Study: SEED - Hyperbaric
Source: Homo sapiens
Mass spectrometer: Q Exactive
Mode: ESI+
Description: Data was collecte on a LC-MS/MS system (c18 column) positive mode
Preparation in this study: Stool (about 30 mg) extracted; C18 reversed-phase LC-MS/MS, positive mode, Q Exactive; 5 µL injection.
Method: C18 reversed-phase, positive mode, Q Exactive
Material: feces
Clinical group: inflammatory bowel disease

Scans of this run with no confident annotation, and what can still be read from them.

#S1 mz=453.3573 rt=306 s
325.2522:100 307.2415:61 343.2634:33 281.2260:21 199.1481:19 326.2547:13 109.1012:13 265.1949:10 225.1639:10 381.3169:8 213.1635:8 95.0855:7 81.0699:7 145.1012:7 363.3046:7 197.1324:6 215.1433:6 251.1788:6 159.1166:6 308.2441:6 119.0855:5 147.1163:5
Ion formula C27H49O5+; adduct and structure open. Much of the strong signal is not assigned to this ion.

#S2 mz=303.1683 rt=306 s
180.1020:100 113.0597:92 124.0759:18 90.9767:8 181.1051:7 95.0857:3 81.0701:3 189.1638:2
Fragments with one fitting formula: 124.0759 C7H10NO+, 113.0597 C6H9O2+.

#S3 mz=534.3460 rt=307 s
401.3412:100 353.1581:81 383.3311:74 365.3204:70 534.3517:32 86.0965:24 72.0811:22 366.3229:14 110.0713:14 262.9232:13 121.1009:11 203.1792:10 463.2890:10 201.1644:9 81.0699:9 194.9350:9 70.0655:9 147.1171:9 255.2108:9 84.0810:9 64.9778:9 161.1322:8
Ion formula C27H52NO7S+; adduct and structure open. A better scan would help confirm this.

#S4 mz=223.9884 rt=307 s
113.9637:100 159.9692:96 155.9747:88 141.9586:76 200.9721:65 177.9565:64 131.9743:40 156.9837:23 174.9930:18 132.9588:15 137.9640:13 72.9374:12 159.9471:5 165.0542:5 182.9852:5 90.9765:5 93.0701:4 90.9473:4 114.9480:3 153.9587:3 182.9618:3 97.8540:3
Likely inorganic or metal-containing ion. (p = 0.80)

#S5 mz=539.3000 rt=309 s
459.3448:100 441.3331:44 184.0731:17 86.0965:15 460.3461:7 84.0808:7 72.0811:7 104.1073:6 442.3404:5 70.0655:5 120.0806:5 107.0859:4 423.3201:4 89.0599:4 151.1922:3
Precursor loses SO3 to 459.3448. Fragments with one fitting formula: 104.1073 C5H14NO+, 86.0965 C5H12N+, 84.0808 C5H10N+, 72.0811 C4H10N+, 70.0655 C4H8N+.

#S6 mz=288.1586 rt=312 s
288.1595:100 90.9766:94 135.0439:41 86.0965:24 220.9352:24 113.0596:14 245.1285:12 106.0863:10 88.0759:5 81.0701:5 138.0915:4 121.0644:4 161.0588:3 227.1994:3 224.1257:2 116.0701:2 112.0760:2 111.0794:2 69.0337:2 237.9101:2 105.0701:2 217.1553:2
Likely Piperanine, O=C(C=CCCc1ccc2c(c1)OCO2)N1CCCCC1 (C17H21NO3, [M+H]+).

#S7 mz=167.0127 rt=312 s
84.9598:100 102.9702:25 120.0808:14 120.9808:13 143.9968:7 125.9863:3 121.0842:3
Likely calcium adduct ion: CaC5H7N2O2+. (p = 0.86)

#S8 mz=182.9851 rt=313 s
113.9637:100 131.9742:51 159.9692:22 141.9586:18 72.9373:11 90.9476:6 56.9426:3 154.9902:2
Likely inorganic or metal-containing ion. (p = 0.80)

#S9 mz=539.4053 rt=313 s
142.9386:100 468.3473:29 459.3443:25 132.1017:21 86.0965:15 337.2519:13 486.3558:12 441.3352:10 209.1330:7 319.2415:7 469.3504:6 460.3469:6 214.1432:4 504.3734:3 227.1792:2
Ion formula C30H55N2O6+; adduct and structure open.

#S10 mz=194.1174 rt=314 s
194.1175:100[precursor] 135.0440:54[C8H7O2+ loss of C3H9N] 58.0656:17[C3H8N+ loss of C8H8O2] 107.0491:3[C7H7O+ loss of C4H9NO] 89.0597:2 136.0475:2
[M]+ of C11H16NO2; best candidate, uncertain: (4-carboxyphenyl)methyl-trimethylazanium, C[N+](C)(C)Cc1ccc(C(=O)O)cc1. (p = 0.58).
Chance of each structure for C11H16NO2 [M]+: (4-carboxyphenyl)methyl-trimethylazanium, C[N+](C)(C)Cc1ccc(C(=O)O)cc1 (58%); (3-carboxyphenyl)methyl-trimethylazanium, C[N+](C)(C)Cc1cccc(C(=O)O)c1 (6%); something else (36%)

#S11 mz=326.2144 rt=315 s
81.0701:100[C6H9+] 122.0271:52[C3H8NO2S+] 95.0856:45[C7H11+] 149.1326:40[C11H17+ loss of C7H15NO2S] 109.1013:38[C8H13+] 121.1012:32[C9H13+] 123.1169:22[C9H15+ from *C=C(C)CCC=C(C)C] 135.1168:19[C10H15+ loss of C8H17NO2S] 69.0702:19[C5H9+ from *CC=C(C)C] 107.0857:17[C8H11+] 93.0699:17[C7H9+] 137.1324:13[C10H17+ from *CC=C(C)CCC=C(C)C] 67.0546:8[C5H7+] 205.1951:6[C15H25+ from *CC=C(C)CCC=C(C)CCC=C(C)C] 111.1168:5[C8H15+] 79.0543:5[C6H7+] 76.0216:4[C2H6NS+] 163.1480:4[C12H19+ loss of C6H13NO2S] 57.0703:4[C4H9+ from *C=C(C)C] 83.0857:4[C6H11+ from *CCC=C(C)C] 82.0733:4 97.1012:4
Likely S-farnesylcysteine, CC(C)=CCCC(C)=CCCC(C)=CCSCC(N)C(=O)O (C18H31NO2S, [M+H]+). (p = 0.70).
Chance of each structure for C18H31NO2S [M+H]+: S-farnesylcysteine, CC(C)=CCCC(C)=CCCC(C)=CCSCC(N)C(=O)O (70%); CC(C)=CCCC(C)=CCCC(C)=CCNC(CS)C(=O)O (8%); something else (22%)

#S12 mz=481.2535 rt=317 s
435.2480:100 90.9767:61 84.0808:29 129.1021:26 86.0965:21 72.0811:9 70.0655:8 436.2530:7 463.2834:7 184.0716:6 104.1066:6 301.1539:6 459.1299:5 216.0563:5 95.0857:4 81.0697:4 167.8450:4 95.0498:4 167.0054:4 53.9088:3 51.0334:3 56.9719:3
Precursor loses CH2O2 to 435.2480. Fragments with one fitting formula: 129.1021 C6H13N2O+, 104.1066 C5H14NO+, 86.0965 C5H12N+, 84.0808 C5H10N+, 72.0811 C4H10N+, 70.0655 C4H8N+. Possible markers: 84.0808 (lysine or pipecolate immonium).

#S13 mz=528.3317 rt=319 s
492.3110:100[C31H42NO4+ loss of 2 H2O] 236.0918:67[C12H14NO4+] 339.2688:66[C24H35O+ loss of C7H11NO5] 175.1482:52[C13H19+] 201.1637:50[C15H21+] 161.1325:43[C12H17+] 147.1168:42[C11H15+] 149.1325:40[C11H17+] 177.1274:40[C12H17O+] 321.2574:39[C24H33+] 215.1796:35[C16H23+] 135.1168:35[C10H15+] 121.1012:34[C9H13+] 133.1011:32[C10H13+] 107.0855:31[C8H11+] 95.0855:29[C7H11+] 81.0700:25[C6H9+] 159.1169:25[C12H15+] 119.0856:24[C9H11+] 136.0394:24[C7H6NO2+] 163.1119:22[C11H15O+] 154.0501:22[C7H8NO3+]
Likely formula C31H45NO6 ([M+H]+, ion C31H46NO6+). (p = 0.88).
Chance of each structure for C31H45NO6 [M+H]+: CC(CCC(=O)Nc1ccc(O)c(C(=O)O)c1)C1CCC2C3CCC4CC(O)CCC4(C)C3CC(O)C12C (in silico) (15%); CC(CCC(=O)Nc1ccc(O)c(C(=O)O)c1)C1CCC2C3C(O)CC4CC(O)CCC4(C)C3CCC12C (6%); something else (79%)

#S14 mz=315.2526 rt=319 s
95.0856:100[C7H11+] 279.2315:94[C18H31O2+ loss of 2 H2O] 81.0700:91[C6H9+] 109.1012:62[C8H13+] 67.0546:48[C5H7+] 123.1168:37[C9H15+ loss of C9H20O4] 261.2211:36[C18H29O+ loss of 3 H2O] 135.1169:26[C10H15+ loss of C8H20O4] 121.1012:26[C9H13+ loss of C9H22O4] 69.0703:21[C5H9+] 107.0855:21[C8H11+] 161.1328:20[C12H17+ loss of C6H18O4] 93.0699:19[C7H9+] 147.1169:19[C11H15+ loss of C7H20O4] 83.0857:18[C6H11+] 60.0448:18 243.2110:16[C18H27+ loss of H8O4] 149.0594:16 137.1326:15[C10H17+ loss of C8H18O4] 97.1011:14[C7H13+] 133.1009:14[C10H13+ loss of C8H22O4] 297.2422:13[C18H33O3+ loss of H2O]
Likely formula C18H34O4 ([M+H]+, ion C18H35O4+). (p = 0.81).
Chance of each structure for C18H34O4 [M+H]+: 18-hydroxy-(9,10)-epoxy-octadecanoate, O=C(O)CCCCCCCC1OC1CCCCCCCCO (10%); something else (90%)

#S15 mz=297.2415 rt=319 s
95.0855:100[C7H11+] 81.0700:96[C6H9+] 224.1248:79 279.2315:69[C18H31O2+ loss of H2O] 109.1014:65[C8H13+ loss of C10H20O3] 67.0546:62[C5H7+] 133.0647:55[C9H9O+ loss of C9H24O2] 233.1300:44 121.1010:41[C9H13+ loss of C9H20O3] 215.1193:41 261.2215:32[C18H29O+ loss of 2 H2O] 123.1170:30[C9H15+ loss of C9H18O3] 69.0702:25[C5H9+] 161.1327:23[C12H17+ loss of C6H16O3] 83.0856:22[C6H11+] 245.1403:22 236.1341:21 97.1013:20[C7H13+] 297.2414:20[precursor] 135.1168:20[C10H15+ loss of C8H18O3] 107.0855:19[C8H11+ loss of C10H22O3] 93.0700:18[C7H9+]
A weak lead: FA 18:2;O, C18H32O3, [M+H]+. (p = 0.52)

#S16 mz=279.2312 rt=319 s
226.1209:100 95.0856:77[C7H11+ loss of C11H20O2] 81.0701:72[C6H9+ loss of C12H22O2] 217.1152:61 235.1264:47 109.1012:43[C8H13+ loss of C10H18O2] 279.2318:41[precursor] 208.1104:33 67.0545:32[C5H7+] 121.1016:23[C9H13+ loss of C9H18O2] 149.0236:11 247.1348:11 93.0697:11[C7H9+ loss of C11H22O2] 123.1167:10[C9H15+ loss of C9H16O2] 135.1172:10[C10H15+ loss of C8H16O2] 261.2216:10[C18H29O+ loss of H2O] 133.1011:9[C10H13+ loss of C8H18O2] 107.0855:9[C8H11+ loss of C10H20O2] 227.1254:8 238.1314:8 137.1323:7[C10H17+ loss of C8H14O2] 219.0571:7
Ion formula C18H31O2+; adduct and structure open. (p = 0.99)

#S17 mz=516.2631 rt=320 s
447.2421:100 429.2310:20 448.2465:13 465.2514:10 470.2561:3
Ranked ion formulas (unconfirmed): C25H42NO8S+ (score 0.63, explains 100%). If right, neutral C25H41NO8S, [M+H]+. If C25H42NO8S+: fragment formulas: 447.2421 C22H39O7S+, 429.2310 C22H37O6S+.

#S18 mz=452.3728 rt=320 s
154.0498:100[C7H8NO3+] 136.0394:53[C7H6NO2+] 95.0856:18[C7H11+] 97.1008:16[C7H13+] 109.1012:15[C8H13+] 416.2786:15 83.0856:14[C6H11+] 69.0702:14[C5H9+] 81.0700:13[C6H9+] 251.1474:12 434.2913:11 121.1014:8[C9H13+] 155.0531:8 93.0699:6[C7H9+] 67.0545:6[C5H7+] 55.0548:4[C4H7+] 149.1323:4[C11H17+] 250.1426:4 133.1012:4 355.2640:4 107.0858:4 111.1169:3
Tentative composition C27H50NO4+. (p = 0.54)

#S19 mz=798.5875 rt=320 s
373.2739:100[C24H37O3+] 391.2845:96[C24H39O4+] 355.2633:96[C24H35O2+] 337.2524:34[C24H33O+] 374.2774:14 392.2877:13 356.2665:12 408.3110:8[C24H42NO4+] 319.2417:7[C24H31+] 338.2553:4 159.1167:4 447.3474:4 199.1483:4 247.1689:3 173.1324:2 191.1427:2 165.1275:2 147.1167:2 241.1951:2 145.1012:2 213.1638:2 227.1796:2
Tentatively 7alpha-hydroxy-3-oxo-5beta-cholan-24-oate, CC(CCC(=O)O)C1CCC2C3C(O)CC4CC(=O)CCC4(C)C3CCC12C or a related isomer (C24H38O4, [2M+NH4]+). Class: Steroids and steroid derivatives. Another ion of the same compound would help confirm this. (p = 0.61)

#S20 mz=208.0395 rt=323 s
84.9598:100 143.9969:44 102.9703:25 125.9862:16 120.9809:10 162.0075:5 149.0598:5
Likely calcium adduct ion: CaC7H10N3O2+. (p = 0.80)

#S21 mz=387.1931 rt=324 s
331.1303:100[C17H19N2O5+ loss of C4H8] 115.0866:78[C5H11N2O+] 175.0155:66 70.0655:23[C4H8N+] 83.0492:17[C5H7O+] 275.0674:17[C13H11N2O5+ loss of C8H16] 387.1944:14[precursor] 71.0495:11[C4H7O+] 231.0784:11 57.0704:9[C4H9+] 86.0965:9[C5H12N+] 368.3716:8 332.1337:8 351.3013:8 116.0707:8[C5H10NO2+] 101.0597:7[C5H9O2+] 369.3119:7 227.0462:4 176.0185:3 351.3444:3
Tentative composition C21H27N2O5+. A better scan would help confirm this. (p = 0.62)

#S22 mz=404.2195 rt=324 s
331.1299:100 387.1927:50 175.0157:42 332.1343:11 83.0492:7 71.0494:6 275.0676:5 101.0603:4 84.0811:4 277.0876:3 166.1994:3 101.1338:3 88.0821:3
Likely metal adduct ion. (p = 0.57)
